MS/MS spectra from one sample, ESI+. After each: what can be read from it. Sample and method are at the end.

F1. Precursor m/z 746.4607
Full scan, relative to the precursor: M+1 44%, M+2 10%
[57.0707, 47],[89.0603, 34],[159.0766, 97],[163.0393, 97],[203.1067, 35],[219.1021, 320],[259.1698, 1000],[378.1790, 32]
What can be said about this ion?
Low-mass fragments fit 159.0766 C6H11N2O3+. Tentative formulas, best first: C40H64N3O10+ (84% of fragment height). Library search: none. RT 4.4 min. Collision energy 27.5.

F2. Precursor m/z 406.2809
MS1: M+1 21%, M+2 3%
[96.9645, 47],[129.0186, 614] [C5H5O4+],[157.0136, 61] [C6H5O5+],[164.9210, 51],[185.0813, 1000] [C9H13O4+],[212.1187, 56],[245.1386, 123] [C12H21O5+],[259.1552, 64] [C13H23O5+],[360.3239, 47]
Best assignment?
[M+NH4]+ of C20H36O7; a weak lead is CCCCCCOC(=O)C(O)(CC(=O)OCCCC)CC(=O)OCCCC or something close to it. Class: Carboxylic acids and derivatives. RT 4.5 min. Collision energy 27.5.
Chance of each structure for C20H36O7 [M+NH4]+: CCCCCCOC(=O)C(O)(CC(=O)OCCCC)CC(=O)OCCCC: 41%; CCCCCCOC(=O)CC(O)(CC(=O)OCCCC)C(=O)OCCCC (in silico): 7%; something else: 52%

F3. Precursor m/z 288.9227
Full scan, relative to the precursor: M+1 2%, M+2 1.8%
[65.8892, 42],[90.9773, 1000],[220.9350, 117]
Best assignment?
Reads as inorganic or metal-containing ion. RT 4.5 min. Collision energy 27.5.

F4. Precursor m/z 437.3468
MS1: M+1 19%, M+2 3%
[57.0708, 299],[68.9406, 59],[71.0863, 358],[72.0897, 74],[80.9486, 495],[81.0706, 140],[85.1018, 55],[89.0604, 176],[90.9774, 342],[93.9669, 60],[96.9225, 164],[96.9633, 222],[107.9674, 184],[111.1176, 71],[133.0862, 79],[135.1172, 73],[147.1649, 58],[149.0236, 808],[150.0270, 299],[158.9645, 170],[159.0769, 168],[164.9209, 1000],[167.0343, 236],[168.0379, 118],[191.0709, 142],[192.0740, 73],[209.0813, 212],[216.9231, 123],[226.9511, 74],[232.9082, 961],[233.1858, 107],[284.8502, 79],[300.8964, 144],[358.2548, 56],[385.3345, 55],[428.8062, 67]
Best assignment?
Composition C26H46NO4+; not identified further. What was isolated is the M+1 isotope of that ion. RT 4.5 min. Collision energy 27.5.

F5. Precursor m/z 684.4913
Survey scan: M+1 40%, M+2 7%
[57.0708, 103] [C4H9+],[69.0707, 116] [C5H9+],[71.0863, 59] [C5H11+],[81.0706, 62] [C6H9+],[83.0862, 151] [C6H11+],[85.1017, 36],[89.0604, 583] [C4H9O2+],[93.0705, 65] [C7H9+],[95.0861, 88] [C7H11+],[96.9644, 58],[97.1019, 40] [C7H13+],[107.0707, 54] [C4H11O3+],[107.0861, 177] [C8H11+],[109.1016, 111] [C8H13+],[121.1015, 176] [C9H13+],[123.1171, 39],[133.0862, 612] [C6H13O3+],[135.1171, 1000] [C10H15+],[149.1173, 112] [C7H17O3+],[149.1326, 125] [C11H17+],[151.0970, 35],[177.1125, 149] [C8H17O4+],[191.1798, 218] [C14H23+],[195.1233, 52] [C8H19O5+],[239.1492, 84] [C10H23O6+],[283.1760, 73] [C12H27O7+],[327.2017, 46] [C14H31O8+],[411.3121, 31],[411.3445, 34],[551.5040, 45],[579.5273, 35]
What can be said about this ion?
Tentative composition C34H70NO12+. RT 4.6 min. Collision energy 27.5.
Chance of each structure for C34H66O12 [M+NH4]+: CC(C)CC(C)(C#CC(C)(CC(C)C)OCCOCCOCCOCCOCCO)OCCOCCOCCOCCOCCO: 35%; something else: 65%

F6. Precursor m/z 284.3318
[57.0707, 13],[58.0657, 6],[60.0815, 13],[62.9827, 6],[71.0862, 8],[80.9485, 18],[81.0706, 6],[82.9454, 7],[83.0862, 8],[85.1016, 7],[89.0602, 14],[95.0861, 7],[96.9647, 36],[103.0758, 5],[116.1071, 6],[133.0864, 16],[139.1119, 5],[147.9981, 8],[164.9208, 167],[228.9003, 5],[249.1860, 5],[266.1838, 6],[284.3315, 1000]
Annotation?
Tentative composition C19H42N+. The call may need more than this one scan. The spectrum may be mixed. RT 4.6 min. Collision energy 27.5.

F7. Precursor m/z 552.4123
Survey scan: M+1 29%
[57.0707, 86] [C4H9+],[69.0707, 115] [C5H9+],[71.0864, 41] [C5H11+],[81.0705, 39],[83.0862, 183] [C6H11+],[85.1017, 35],[89.0603, 548] [C4H9O2+],[93.0705, 69] [C7H9+],[95.0862, 169] [C7H11+],[96.9642, 70],[97.0654, 31],[104.1075, 32],[107.0708, 53] [C4H11O3+],[107.0860, 204] [C8H11+],[109.1017, 127] [C8H13+],[121.1015, 184] [C9H13+],[121.1228, 31],[123.1172, 32],[125.0965, 52] [C8H13O+],[133.0863, 589] [C6H13O3+],[135.1171, 1000] [C10H15+],[149.1176, 80] [C7H17O3+],[149.1329, 133] [C11H17+],[151.0970, 61] [C6H15O4+],[153.1276, 62] [C10H17O+],[177.1122, 122] [C8H17O4+],[184.0740, 39],[191.1798, 229] [C14H23+],[195.1231, 160] [C8H19O5+],[209.1906, 47] [C14H25O+],[239.1494, 169] [C10H23O6+],[283.1757, 76] [C12H27O7+],[327.2017, 68] [C14H31O8+]
Best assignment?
Tentative composition C28H58NO9+. RT 4.6 min. Collision energy 27.5.

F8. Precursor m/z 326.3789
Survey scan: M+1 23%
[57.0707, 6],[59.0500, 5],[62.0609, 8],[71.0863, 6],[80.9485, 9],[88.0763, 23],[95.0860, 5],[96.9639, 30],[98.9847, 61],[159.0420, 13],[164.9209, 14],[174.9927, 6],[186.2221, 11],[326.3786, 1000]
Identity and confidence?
Tentative composition C22H48N+. RT 4.6 min. Collision energy 27.5.

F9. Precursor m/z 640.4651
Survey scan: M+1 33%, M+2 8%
[57.0707, 53] [C4H9+],[69.0707, 108] [C5H9+],[81.0706, 89] [C6H9+],[83.0863, 125] [C6H11+],[84.0815, 107],[89.0604, 630] [C4H9O2+],[93.0705, 53] [C7H9+],[95.0862, 98] [C7H11+],[96.9638, 106],[97.1019, 45] [C7H13+],[107.0860, 195] [C8H11+],[109.1016, 98] [C8H13+],[121.1016, 196] [C9H13+],[123.1173, 172] [C9H15+],[133.0862, 631] [C6H13O3+],[135.1171, 1000] [C10H15+],[149.1175, 76] [C7H17O3+],[149.1329, 111] [C11H17+],[153.1275, 46] [C10H17O+],[159.0766, 125],[176.1201, 114] [C12H16O+•],[177.1127, 135] [C8H17O4+],[191.1799, 181] [C14H23+],[195.1231, 119] [C8H19O5+],[202.1076, 78] [C9H16NO4+],[203.1074, 54] [C13H15O2+],[216.1236, 330] [C10H18NO4+],[232.1828, 55],[232.9084, 61],[239.1492, 110] [C10H23O6+],[259.1701, 80] [C17H23O2+],[260.1740, 67],[283.1753, 90] [C12H27O7+],[300.8950, 95],[325.7225, 58],[485.2873, 57]
Which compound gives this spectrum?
Tentative composition C32H66NO11+. The call may need more than this one scan. RT 4.6 min. Collision energy 27.5.

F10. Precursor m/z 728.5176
[57.0707, 49] [C4H9+],[69.0706, 61] [C5H9+],[83.0863, 145] [C6H11+],[87.0448, 38],[87.0811, 34],[89.0604, 632] [C4H9O2+],[91.0550, 36],[93.0705, 71] [C7H9+],[95.0863, 77] [C7H11+],[96.9632, 78],[97.1019, 34],[107.0708, 60] [C4H11O3+],[107.0860, 170] [C8H11+],[109.1018, 48] [C8H13+],[119.0861, 33],[121.1017, 174] [C9H13+],[121.1227, 34],[133.0863, 700] [C6H13O3+],[135.1172, 1000] [C10H15+],[141.0664, 80],[149.1176, 129] [C7H17O3+],[149.1330, 109] [C11H17+],[159.0768, 485],[177.1123, 164] [C8H17O4+],[191.1798, 139] [C14H23+],[239.1496, 40],[283.1755, 53] [C12H27O7+],[307.1295, 575],[321.1449, 401],[325.1403, 61],[339.1547, 46],[363.1918, 52],[371.1637, 46],[469.1980, 52],[487.2079, 145],[600.2534, 32]
What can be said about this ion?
Tentative composition C36H74NO13+. The call may need more than this one scan. The spectrum may be mixed. RT 4.6 min. Collision energy 27.5.
Chance of each structure for C36H70O13 [M+NH4]+: CCCCCCCCCC(=O)OCCOCCOCCOCCOCCOCCOCCOCCOCCOCCOC(=O)CCCCC: 12%; CCCCC(CC)C(=O)OCCOCCOCCOCCOCCOCCOCCOCCOCCOCCOC(=O)C(CC)CCCC: 8%; CCCCCCCC(=O)OCCOCCOCCOCCOCCOCCOCCOCCOCCOCCOC(=O)C(CC)CCCC: 4%; something else: 76%

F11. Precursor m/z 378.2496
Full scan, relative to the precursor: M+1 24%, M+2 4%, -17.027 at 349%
[57.0707, 63] [C4H9+ from *CCCC],[71.0864, 39],[89.0603, 62] [C4H9O2+],[96.9623, 51],[96.9657, 30],[129.0186, 887] [C5H5O4+],[133.0862, 32],[157.0134, 85] [C6H5O5+],[164.9210, 62],[185.0812, 1000] [C9H13O4+],[224.8763, 37],[245.1389, 137] [C12H21O5+ from *C(O)(CC(=O)OCCCC)C(=O)OCCCC],[259.1544, 50] [C13H23O5+]
What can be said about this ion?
[M+NH4]+ of C18H32O7, probably Tributyl citrate, CCCCOC(=O)CC(O)(CC(=O)OCCCC)C(=O)OCCCC. Class: Carboxylic acids and derivatives. RT 4.7 min. Collision energy 27.5.
Chance of each structure for C18H32O7 [M+NH4]+: Tributyl citrate, CCCCOC(=O)CC(O)(CC(=O)OCCCC)C(=O)OCCCC: 72%; tris(2-methylpropyl) 2-hydroxypropane-1,2,3-tricarboxylate, CC(C)COC(=O)CC(O)(CC(=O)OCC(C)C)C(=O)OCC(C)C: 5%; dibutyl 2-(1-butylperoxyethenyl)-2-hydroxybutanedioate, C=C(OOCCCC)C(O)(CC(=O)OCCCC)C(=O)OCCCC: 3%; something else: 20%

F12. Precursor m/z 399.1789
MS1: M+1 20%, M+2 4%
[55.0551, 109] [C4H7+],[57.0707, 609] [C4H9+],[62.0608, 121],[67.0551, 110] [C5H7+],[69.0197, 82],[69.0706, 155] [C5H9+],[71.0864, 256] [C5H11+],[79.0358, 82],[80.9486, 246],[81.0707, 187] [C6H9+],[83.0862, 213] [C6H11+],[85.1020, 113] [C6H13+],[87.0813, 86] [C5H11O+],[90.9773, 139],[95.0861, 157] [C7H11+],[96.9638, 682],[97.1020, 93] [C7H13+],[98.9845, 83] [C2H4KO2+],[101.0603, 97] [C5H9O2+],[101.0967, 308] [C6H13O+],[102.0918, 213],[109.1017, 122] [C8H13+],[123.1174, 128] [C9H15+],[129.0550, 160] [C6H9O3+],[137.1331, 95] [C10H17+],[164.9210, 156],[174.1994, 102],[175.0161, 269] [C8H8KO2+],[199.0737, 253] [C8H16KO3+],[228.9050, 85],[235.0731, 103] [C11H16KO3+],[296.2953, 1000],[311.2927, 82],[364.2026, 79],[381.3156, 93],[399.1769, 187] [C18H32KO7+ (precursor)]
Which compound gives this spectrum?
Composition C18H32KO7+; not identified further. Class: Carboxylic acids and derivatives. This ion alone may not settle the call. RT 4.7 min. Collision energy 27.5.

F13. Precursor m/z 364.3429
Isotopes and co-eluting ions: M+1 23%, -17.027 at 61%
[57.0708, 301] [C4H9+],[69.0706, 67] [C5H9+],[71.0863, 315] [C5H11+],[80.9485, 276],[85.1018, 110] [C6H13+],[87.0810, 48] [C5H11O+],[89.0604, 1000],[90.9772, 143],[96.9636, 142],[107.0707, 104] [C4H11O3+],[123.1171, 62] [C9H15+],[129.0185, 51],[132.0263, 48],[133.0863, 180],[139.0426, 960],[140.0461, 240],[149.1176, 127] [C7H17O3+],[151.0968, 617] [C6H15O4+],[158.9645, 63],[164.9207, 375],[166.0355, 40],[180.8946, 49],[190.9560, 40],[203.0533, 62],[210.1590, 42],[211.8798, 42],[238.0105, 44],[240.8180, 49],[251.1691, 65],[252.0501, 70],[252.1710, 68],[306.8524, 273],[351.2435, 41]
Which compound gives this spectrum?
[M+NH4]+ of C20H42O4; a weak lead is 2-[2-(2-tetradecoxyethoxy)ethoxy]ethanol, CCCCCCCCCCCCCCOCCOCCOCCO or something close to it. RT 4.7 min. Collision energy 27.5.
Chance of each structure for C20H42O4 [M+NH4]+: 2-[2-(2-tetradecoxyethoxy)ethoxy]ethanol, CCCCCCCCCCCCCCOCCOCCOCCO: 54%; 2-[2-(2-tetradecan-2-yloxyethoxy)ethoxy]ethanol, CCCCCCCCCCCCC(C)OCCOCCOCCO: 3%; something else: 43%

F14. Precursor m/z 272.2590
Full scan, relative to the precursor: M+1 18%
[57.0707, 40] [C4H9+],[58.0660, 93] [C3H8N+],[69.0706, 7] [C5H9+],[71.0863, 35] [C5H11+],[81.0705, 6],[83.0863, 6],[85.1018, 10] [C6H13+],[88.0765, 6],[90.0556, 14] [C3H8NO2+],[90.9774, 34],[95.0861, 11] [C7H11+],[96.9644, 17],[104.0712, 176] [C4H10NO2+],[109.1013, 6],[111.0807, 6],[164.9210, 11],[195.1382, 9],[212.1645, 14],[218.1992, 6],[237.1853, 6],[254.2112, 6],[254.2478, 24] [C16H32NO+],[255.1595, 7],[272.2589, 1000] [C16H34NO2+ (precursor)]
Annotation?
[M+H]+ of C16H33NO2; a weak lead is 2-(Dodecyldimethylammonio)acetate, CCCCCCCCCCCC[N+](C)(C)CC(=O)[O-] or something close to it. Class: Carboxylic acids and derivatives. RT 4.8 min. Collision energy 27.5.
Chance of each structure for C16H33NO2 [M+H]+: 2-(Dodecyldimethylammonio)acetate, CCCCCCCCCCCC[N+](C)(C)CC(=O)[O-]: 68%; something else: 32%

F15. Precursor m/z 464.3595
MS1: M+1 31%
[57.0707, 73] [C4H9+],[59.0500, 39],[65.9539, 188],[65.9559, 74],[69.0705, 56] [C5H9+],[74.0972, 130],[83.0862, 163] [C6H11+],[89.0603, 416],[90.9773, 39],[93.0704, 55] [C7H9+],[95.0861, 221] [C7H11+],[96.9632, 115],[97.0652, 60] [C6H9O+],[107.0708, 64] [C4H11O3+],[107.0861, 201] [C8H11+],[107.9672, 64],[109.1017, 130] [C8H13+],[121.1016, 162] [C9H13+],[123.1172, 77] [C9H15+],[123.9413, 41],[125.0965, 60] [C8H13O+],[133.0862, 388],[135.1171, 1000] [C10H15+],[149.1174, 80] [C7H17O3+],[149.1328, 87] [C11H17+],[151.0969, 193] [C6H15O4+],[153.1277, 97] [C10H17O+],[158.9641, 51],[164.9208, 66],[171.1383, 160] [C10H19O2+],[177.1124, 45],[191.1798, 320] [C14H23+],[195.1231, 268] [C8H19O5+],[209.1906, 98] [C14H25O+],[239.1491, 325] [C10H23O6+],[294.8790, 68]
Which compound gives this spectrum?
Tentative composition C24H50NO7+. The call may need more than this one scan. RT 4.8 min. Collision energy 27.5.
Chance of each structure for C24H46O7 [M+NH4]+: Tetraethylene glycol di(2-ethylhexanoate), CCCCC(CC)C(=O)OCCOCCOCCOCCOC(=O)C(CC)CCCC: 48%; 2-[2-[2-(2-octanoyloxyethoxy)ethoxy]ethoxy]ethyl octanoate, CCCCCCCC(=O)OCCOCCOCCOCCOC(=O)CCCCCCC: 3%; something else: 49%

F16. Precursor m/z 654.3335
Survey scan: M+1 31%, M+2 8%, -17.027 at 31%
[57.0706, 45] [C4H9+],[71.0863, 36],[95.0860, 34],[96.9621, 81],[96.9656, 81],[109.1018, 34],[121.1015, 33],[337.0240, 51] [C11H15O8P2+],[339.2911, 48] [C21H39O3+],[381.3013, 51] [C23H41O4+],[383.3175, 33],[393.0872, 114] [C15H23O8P2+],[469.1188, 62] [C21H27O8P2+],[525.1811, 369] [C25H35O8P2+],[581.2440, 1000] [C29H43O8P2+],[637.3055, 302]
What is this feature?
Tentative composition C33H54NO8P2+. RT 4.8 min. Collision energy 27.5.
Chance of each structure for C33H50O8P2 [M+NH4]+: CC(C)(C)c1ccc(OP2(=O)OCC3(CO2)COP(=O)(Oc2ccc(C(C)(C)C)cc2C(C)(C)C)OC3)c(C(C)(C)C)c1: 28%; something else: 72%

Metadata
Organism: Homo sapiens
MS platform: Thermo Q Exactive Orbitrap
Preparation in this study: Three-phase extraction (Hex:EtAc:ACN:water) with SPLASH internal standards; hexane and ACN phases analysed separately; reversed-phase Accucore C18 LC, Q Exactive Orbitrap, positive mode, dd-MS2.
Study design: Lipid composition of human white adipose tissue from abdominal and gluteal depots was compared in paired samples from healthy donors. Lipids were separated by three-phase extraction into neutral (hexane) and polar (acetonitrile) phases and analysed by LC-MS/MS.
Run details: extract: acetonitrile phase (polar lipids); material: adipose tissue; clinical group: healthy; sample source: Abdominal WAT
Title: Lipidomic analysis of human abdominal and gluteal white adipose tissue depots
